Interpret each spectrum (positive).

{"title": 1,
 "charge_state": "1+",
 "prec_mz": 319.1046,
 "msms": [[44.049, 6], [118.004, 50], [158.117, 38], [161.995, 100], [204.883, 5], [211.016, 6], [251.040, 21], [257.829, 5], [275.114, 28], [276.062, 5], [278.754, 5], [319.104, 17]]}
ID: Losses from the precursor: CO2 to 275.114. Fragments with one fitting formula: 44.049 C2H6N+. Tentative formulas, best first: C12H20N2O6P+ (score 0.27, explains 68%). RT = 91 s

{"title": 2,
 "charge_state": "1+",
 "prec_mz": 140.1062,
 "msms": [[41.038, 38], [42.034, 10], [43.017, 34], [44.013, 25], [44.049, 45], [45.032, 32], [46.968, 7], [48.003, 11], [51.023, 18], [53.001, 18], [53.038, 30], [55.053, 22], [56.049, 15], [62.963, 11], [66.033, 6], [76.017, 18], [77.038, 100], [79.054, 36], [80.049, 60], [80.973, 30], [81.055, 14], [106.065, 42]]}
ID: Likely formula C8H13NO ([M+H]+, ion C8H14NO+). RT = 101 s.
Peaks: m/z 41.038 C3H5+; m/z 42.034 C2H4N+; m/z 43.017 C2H3O+; m/z 44.013 CH2NO+; m/z 44.049 C2H6N+; m/z 45.032 C2H5O+; m/z 51.023 C4H3+; m/z 53.038 C4H5+; m/z 55.053 C4H7+; m/z 56.049 C3H6N+; m/z 66.033 C4H4N+; m/z 77.038 C6H5+; m/z 79.054 C6H7+; m/z 80.049 C5H6N+; m/z 106.065 C7H8N+

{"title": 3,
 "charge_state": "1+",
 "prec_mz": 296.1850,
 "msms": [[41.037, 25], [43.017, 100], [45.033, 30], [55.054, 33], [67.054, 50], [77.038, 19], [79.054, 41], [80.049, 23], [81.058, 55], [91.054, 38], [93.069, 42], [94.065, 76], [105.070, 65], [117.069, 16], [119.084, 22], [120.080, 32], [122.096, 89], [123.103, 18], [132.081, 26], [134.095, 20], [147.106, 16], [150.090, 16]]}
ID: Likely formula C16H25NO4 ([M+H]+, ion C16H26NO4+). RT = 130 s.
Peaks: m/z 43.017 C2H3O+; m/z 45.033 C2H5O+; m/z 55.054 C4H7+; m/z 67.054 C5H7+; m/z 77.038 C6H5+; m/z 79.054 C6H7+; m/z 80.049 C5H6N+; m/z 91.054 C7H7+; m/z 93.069 C7H9+; m/z 94.065 C6H8N+; m/z 105.070 C8H9+; m/z 117.069 C9H9+; m/z 120.080 C8H10N+; m/z 122.096 C8H12N+; m/z 132.081 C9H10N+; m/z 134.095 C9H12N+; m/z 150.090 C9H12NO+

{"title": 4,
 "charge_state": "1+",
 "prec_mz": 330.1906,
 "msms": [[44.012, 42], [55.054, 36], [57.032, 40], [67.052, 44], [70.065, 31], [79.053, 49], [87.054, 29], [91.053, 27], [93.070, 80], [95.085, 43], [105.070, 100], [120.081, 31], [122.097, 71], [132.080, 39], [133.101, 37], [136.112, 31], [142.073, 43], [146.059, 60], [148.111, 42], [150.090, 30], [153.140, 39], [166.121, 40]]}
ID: Likely formula C16H27NO6 ([M+H]+, ion C16H28NO6+). A better scan would help confirm this. RT = 135 s.
Peaks: m/z 55.054 C4H7+; m/z 57.032 C3H5O+; m/z 70.065 C4H8N+; m/z 79.053 C6H7+; m/z 91.053 C7H7+; m/z 93.070 C7H9+; m/z 95.085 C7H11+; m/z 105.070 C8H9+; m/z 120.081 C8H10N+; m/z 122.097 C8H12N+; m/z 132.080 C9H10N+; m/z 133.101 C10H13+; m/z 136.112 C9H14N+; m/z 146.059 C9H8NO+; m/z 148.111 C10H14N+; m/z 150.090 C9H12NO+; m/z 166.121 C10H16NO+

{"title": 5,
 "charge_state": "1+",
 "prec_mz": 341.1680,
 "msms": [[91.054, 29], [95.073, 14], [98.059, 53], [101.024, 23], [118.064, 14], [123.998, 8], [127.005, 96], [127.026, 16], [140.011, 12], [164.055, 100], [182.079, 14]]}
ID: [2M+Na]+ of C7H13NO3, probably C2:0 N-Acyl 5-aminovaleric acid, CC(=O)NCCCCC(=O)O. This ion alone may not settle the call. RT = 144 s.
Peaks: m/z 91.054 C7H7+; m/z 98.059 C5H8NO+; m/z 101.024 C4H5O3+; m/z 118.064 C8H8N+; m/z 164.055 C5H10NO5+; m/z 182.079 C7H13NNaO3+

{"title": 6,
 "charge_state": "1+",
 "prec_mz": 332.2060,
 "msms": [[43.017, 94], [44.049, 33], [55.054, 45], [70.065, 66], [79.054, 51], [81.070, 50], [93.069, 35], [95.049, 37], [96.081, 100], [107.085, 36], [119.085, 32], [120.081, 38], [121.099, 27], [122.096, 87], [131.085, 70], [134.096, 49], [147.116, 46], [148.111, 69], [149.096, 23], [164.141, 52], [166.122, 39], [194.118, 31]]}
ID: Likely formula C16H29NO6 ([M+H]+, ion C16H30NO6+). A better scan would help confirm this. RT = 147 s.
Peaks: m/z 43.017 C2H3O+; m/z 44.049 C2H6N+; m/z 55.054 C4H7+; m/z 70.065 C4H8N+; m/z 79.054 C6H7+; m/z 81.070 C6H9+; m/z 93.069 C7H9+; m/z 95.049 C6H7O+; m/z 96.081 C6H10N+; m/z 107.085 C8H11+; m/z 119.085 C9H11+; m/z 120.081 C8H10N+; m/z 122.096 C8H12N+; m/z 131.085 C10H11+; m/z 134.096 C9H12N+; m/z 147.116 C11H15+; m/z 148.111 C10H14N+; m/z 149.096 C10H13O+; m/z 166.122 C10H16NO+

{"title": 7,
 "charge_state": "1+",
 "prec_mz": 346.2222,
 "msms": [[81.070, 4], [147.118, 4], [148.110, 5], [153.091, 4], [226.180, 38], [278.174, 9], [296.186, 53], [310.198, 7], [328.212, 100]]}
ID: Best ion formula, uncertain: C17H32NO6+. The call may need more than this one scan. RT = 154 s.
Peaks: m/z 81.070 C6H9+; m/z 153.091 C9H13O2+; m/z 226.180 C13H24NO2+; m/z 278.174 C16H24NO3+; m/z 296.186 C16H26NO4+; m/z 328.212 C17H30NO5+

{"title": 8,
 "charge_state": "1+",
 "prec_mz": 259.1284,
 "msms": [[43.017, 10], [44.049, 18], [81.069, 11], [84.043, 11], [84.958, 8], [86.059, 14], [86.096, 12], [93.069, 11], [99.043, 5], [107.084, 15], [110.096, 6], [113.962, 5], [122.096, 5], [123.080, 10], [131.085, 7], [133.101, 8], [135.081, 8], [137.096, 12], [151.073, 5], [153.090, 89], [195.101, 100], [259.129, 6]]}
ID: Best ion formula, uncertain: C11H19N2O5+. RT = 161 s.
Peaks: m/z 43.017 C2H3O+; m/z 44.049 C2H6N+; m/z 81.069 C6H9+; m/z 84.043 C4H6NO+; m/z 86.059 C4H8NO+; m/z 86.096 C5H12N+; m/z 93.069 C7H9+; m/z 99.043 C5H7O2+; m/z 107.084 C8H11+; m/z 110.096 C7H12N+; m/z 122.096 C8H12N+; m/z 123.080 C8H11O+; m/z 131.085 C10H11+; m/z 133.101 C10H13+; m/z 135.081 C9H11O+; m/z 137.096 C9H13O+; m/z 153.090 C9H13O2+; m/z 259.129 C11H19N2O5+ precursor

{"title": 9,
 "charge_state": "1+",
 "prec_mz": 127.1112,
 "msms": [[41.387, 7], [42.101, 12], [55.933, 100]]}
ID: Composition C8H15O+; not identified further. A better scan would help confirm this. Some main peaks are unassigned, so the spectrum may be mixed. RT = 167 s

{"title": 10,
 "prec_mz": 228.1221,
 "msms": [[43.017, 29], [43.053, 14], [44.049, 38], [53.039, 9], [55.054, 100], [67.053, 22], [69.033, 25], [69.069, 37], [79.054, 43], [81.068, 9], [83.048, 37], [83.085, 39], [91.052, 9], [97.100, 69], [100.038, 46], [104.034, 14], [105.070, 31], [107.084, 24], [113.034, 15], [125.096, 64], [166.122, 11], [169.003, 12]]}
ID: Best ion formula, uncertain: C11H18NO4+. RT = 189 s.
Peaks: m/z 43.017 C2H3O+; m/z 43.053 C3H7+; m/z 44.049 C2H6N+; m/z 53.039 C4H5+; m/z 55.054 C4H7+; m/z 67.053 C5H7+; m/z 69.033 C4H5O+; m/z 69.069 C5H9+; m/z 79.054 C6H7+; m/z 83.048 C5H7O+; m/z 83.085 C6H11+; m/z 97.100 C7H13+; m/z 104.034 C3H6NO3+; m/z 105.070 C8H9+; m/z 125.096 C8H13O+; m/z 166.122 C10H16NO+

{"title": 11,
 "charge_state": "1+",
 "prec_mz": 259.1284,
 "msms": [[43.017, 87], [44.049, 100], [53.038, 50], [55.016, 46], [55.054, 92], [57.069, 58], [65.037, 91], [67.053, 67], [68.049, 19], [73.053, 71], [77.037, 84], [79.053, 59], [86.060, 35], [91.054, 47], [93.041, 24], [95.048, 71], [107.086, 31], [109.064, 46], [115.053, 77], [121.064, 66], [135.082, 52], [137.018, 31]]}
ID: Fragments with one fitting formula: 91.054 C7H7+, 86.060 C4H8NO+, 68.049 C4H6N+, 57.069 C4H9+, 55.054 C4H7+, 44.049 C2H6N+, 43.017 C2H3O+. Commonly read as 91.054 (benzyl or tropylium), though other structures fit. RT = 193 s

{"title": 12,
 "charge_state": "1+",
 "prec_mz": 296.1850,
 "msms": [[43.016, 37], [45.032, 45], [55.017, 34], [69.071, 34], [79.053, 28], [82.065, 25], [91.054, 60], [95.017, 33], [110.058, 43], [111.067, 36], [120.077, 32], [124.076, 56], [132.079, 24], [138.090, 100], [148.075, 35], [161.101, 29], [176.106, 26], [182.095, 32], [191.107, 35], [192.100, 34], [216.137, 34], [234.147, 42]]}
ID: Likely formula C16H25NO4 ([M+H]+, ion C16H26NO4+). RT = 197 s.
Peaks: m/z 45.032 C2H5O+; m/z 55.017 C3H3O+; m/z 69.071 C5H9+; m/z 79.053 C6H7+; m/z 82.065 C5H8N+; m/z 91.054 C7H7+; m/z 124.076 C7H10NO+; m/z 132.079 C9H10N+; m/z 148.075 C9H10NO+; m/z 176.106 C11H14NO+; m/z 182.095 C13H12N+; m/z 191.107 C12H15O2+; m/z 192.100 C11H14NO2+; m/z 216.137 C14H18NO+; m/z 234.147 C14H20NO2+

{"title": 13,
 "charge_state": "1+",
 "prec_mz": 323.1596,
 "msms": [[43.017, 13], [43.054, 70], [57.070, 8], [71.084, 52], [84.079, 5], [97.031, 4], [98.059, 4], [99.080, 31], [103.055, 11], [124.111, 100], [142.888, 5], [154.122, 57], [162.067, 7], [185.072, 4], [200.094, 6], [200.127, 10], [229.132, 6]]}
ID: Best ion formula, uncertain: C16H23N2O5+. RT = 208 s.
Peaks: m/z 43.054 C3H7+; m/z 57.070 C4H9+; m/z 71.084 C5H11+; m/z 98.059 C5H8NO+; m/z 99.080 C6H11O+; m/z 103.055 C8H7+; m/z 124.111 C8H14N+; m/z 154.122 C9H16NO+; m/z 200.127 C10H18NO3+; m/z 229.132 C14H17N2O+

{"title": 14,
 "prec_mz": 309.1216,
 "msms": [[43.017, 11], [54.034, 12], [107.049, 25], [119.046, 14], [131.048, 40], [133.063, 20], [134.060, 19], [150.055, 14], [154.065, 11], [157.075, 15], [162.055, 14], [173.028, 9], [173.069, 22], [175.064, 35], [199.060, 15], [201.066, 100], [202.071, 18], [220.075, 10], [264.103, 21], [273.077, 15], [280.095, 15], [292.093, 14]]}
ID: Best ion formula, uncertain: C18H17N2O3+. A better scan would help confirm this. RT = 224 s.
Peaks: m/z 43.017 C2H3O+; m/z 54.034 C3H4N+; m/z 107.049 C7H7O+; m/z 131.048 C9H7O+; m/z 133.063 C9H9O+; m/z 134.060 C8H8NO+; m/z 150.055 C8H8NO2+; m/z 154.065 C11H8N+; m/z 157.075 C10H9N2+; m/z 162.055 C9H8NO2+; m/z 175.064 C10H9NO2+•; m/z 201.066 C11H9N2O2+; m/z 220.075 C15H10NO+; m/z 273.077 C18H11NO2+•; m/z 280.095 C17H14NO3+

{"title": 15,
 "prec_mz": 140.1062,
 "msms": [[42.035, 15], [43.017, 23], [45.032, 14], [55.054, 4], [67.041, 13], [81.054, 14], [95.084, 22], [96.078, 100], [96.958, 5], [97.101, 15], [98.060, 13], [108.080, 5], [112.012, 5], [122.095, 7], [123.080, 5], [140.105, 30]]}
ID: Likely formula C8H13NO ([M+H]+, ion C8H14NO+). RT = 245 s.
Peaks: m/z 42.035 C2H4N+; m/z 43.017 C2H3O+; m/z 45.032 C2H5O+; m/z 55.054 C4H7+; m/z 95.084 C7H11+; m/z 97.101 C7H13+; m/z 98.060 C5H8NO+; m/z 108.080 C7H10N+; m/z 123.080 C8H11O+; m/z 140.105 C8H14NO+ precursor

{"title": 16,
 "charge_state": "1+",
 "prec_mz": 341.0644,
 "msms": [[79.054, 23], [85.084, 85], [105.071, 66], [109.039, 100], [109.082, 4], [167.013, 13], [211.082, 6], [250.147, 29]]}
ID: Best ion formula, uncertain: C16H14NaO7+. This ion alone may not settle the call. Some main peaks are unassigned, so the spectrum may be mixed. RT = 285 s

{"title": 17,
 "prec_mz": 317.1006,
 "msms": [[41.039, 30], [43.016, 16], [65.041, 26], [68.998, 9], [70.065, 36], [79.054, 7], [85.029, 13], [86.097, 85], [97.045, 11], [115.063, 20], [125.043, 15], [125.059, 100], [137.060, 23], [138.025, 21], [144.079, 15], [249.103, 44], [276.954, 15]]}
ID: Fragments with one fitting formula: 86.097 C5H12N+, 85.029 C4H5O2+, 79.054 C6H7+, 70.065 C4H8N+, 41.039 C3H5+. Commonly read as 86.097 (leucine or isoleucine immonium), 70.065 (proline immonium), though other structures fit. RT = 288 s

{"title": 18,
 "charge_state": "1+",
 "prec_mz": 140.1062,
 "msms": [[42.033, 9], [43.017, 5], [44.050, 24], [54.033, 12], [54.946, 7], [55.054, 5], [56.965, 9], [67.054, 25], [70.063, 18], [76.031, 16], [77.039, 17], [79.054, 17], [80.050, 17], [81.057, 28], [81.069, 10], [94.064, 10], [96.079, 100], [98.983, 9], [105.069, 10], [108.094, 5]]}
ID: Likely formula C8H13NO ([M+H]+, ion C8H14NO+). RT = 293 s.
Ranked candidates for C8H13NO [M+H]+: 9-Azabicyclo[3.3.1]nonan-3-one, O=C1CC2CCCC(C1)N2 (0.09); Tropinone, CN1C2CCC1CC(=O)C2 (0.07); 1,2,3,4,4a,5,6,7a-octahydrocyclopenta[b]pyridin-7-one, O=C1CCC2CCCNC12 (0.04); 5-oxa-1-azatricyclo[5.2.1.04,10]decane, C1CN2CCC3OCC1C32 (0.04); not listed (0.76)
Peaks: m/z 42.033 C2H4N+; m/z 43.017 C2H3O+; m/z 44.050 C2H6N+; m/z 54.033 C3H4N+; m/z 55.054 C4H7+; m/z 67.054 C5H7+; m/z 76.031 C6H4+•; m/z 77.039 C6H5+; m/z 79.054 C6H7+; m/z 80.050 C5H6N+; m/z 81.069 C6H9+; m/z 105.069 C8H9+

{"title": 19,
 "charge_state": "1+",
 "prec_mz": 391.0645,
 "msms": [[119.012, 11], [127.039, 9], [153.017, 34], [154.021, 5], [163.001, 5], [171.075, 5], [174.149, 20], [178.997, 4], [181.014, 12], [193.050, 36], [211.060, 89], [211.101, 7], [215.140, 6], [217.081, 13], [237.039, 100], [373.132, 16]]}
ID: Fragments with one fitting formula: 174.149 C9H20NO2+, 127.039 C6H7O3+. RT = 296 s

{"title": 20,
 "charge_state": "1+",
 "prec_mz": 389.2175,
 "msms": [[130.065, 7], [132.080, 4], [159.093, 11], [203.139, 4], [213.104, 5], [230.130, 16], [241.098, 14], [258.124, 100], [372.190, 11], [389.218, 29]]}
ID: Likely formula C20H28N4O4 ([M+H]+, ion C20H29N4O4+). RT = 317 s.
Ranked candidates for C20H28N4O4 [M+H]+: CC(C)CC(NC(=O)C(C)NC(=O)C(N)Cc1c[nH]c2ccccc12)C(=O)O (0.24); CCC(C)C(NC(=O)C(C)NC(=O)C(N)Cc1c[nH]c2ccccc12)C(=O)O (0.20); CCC(C)C(NC(=O)C(Cc1c[nH]c2ccccc12)NC(=O)C(C)N)C(=O)O (0.06); CC(C)CC(NC(=O)C(Cc1c[nH]c2ccccc12)NC(=O)C(C)N)C(=O)O (0.05); not listed (0.45)
Peaks: m/z 130.065 C9H8N+; m/z 132.080 C9H10N+; m/z 203.139 C9H19N2O3+; m/z 241.098 C14H13N2O2+; m/z 372.190 C20H26N3O4+; m/z 389.218 C20H29N4O4+ precursor

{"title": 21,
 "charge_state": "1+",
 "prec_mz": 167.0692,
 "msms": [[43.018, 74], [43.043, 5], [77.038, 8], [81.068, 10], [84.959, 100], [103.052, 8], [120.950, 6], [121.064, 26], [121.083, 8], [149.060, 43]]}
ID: Likely formula C9H10O3 ([M+H]+, ion C9H11O3+). RT = 339 s.
Peaks: m/z 43.018 C2H3O+; m/z 77.038 C6H5+; m/z 121.064 C8H9O+; m/z 149.060 C9H9O2+

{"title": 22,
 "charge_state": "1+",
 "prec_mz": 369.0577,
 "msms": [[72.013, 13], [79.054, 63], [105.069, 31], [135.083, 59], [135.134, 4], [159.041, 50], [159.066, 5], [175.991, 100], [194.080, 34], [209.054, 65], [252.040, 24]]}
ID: Composition C17H14NaO8+; not identified further. This ion alone may not settle the call. Some main peaks are unassigned, so the spectrum may be mixed. RT = 361 s

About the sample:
Species: Aspergillus section Flavi
Acquired on: Agilent Quadrupole Time-of-Flight LC/MS
Preparation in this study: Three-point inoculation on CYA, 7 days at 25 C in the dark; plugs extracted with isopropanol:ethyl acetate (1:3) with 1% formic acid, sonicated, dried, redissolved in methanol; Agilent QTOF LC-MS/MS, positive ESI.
Sample: time: 7 days; material: agar culture plugs; medium: Czapek yeast agar (CYA); extract: isopropanol:ethyl acetate (1:3) with 1% formic acid
Dataset: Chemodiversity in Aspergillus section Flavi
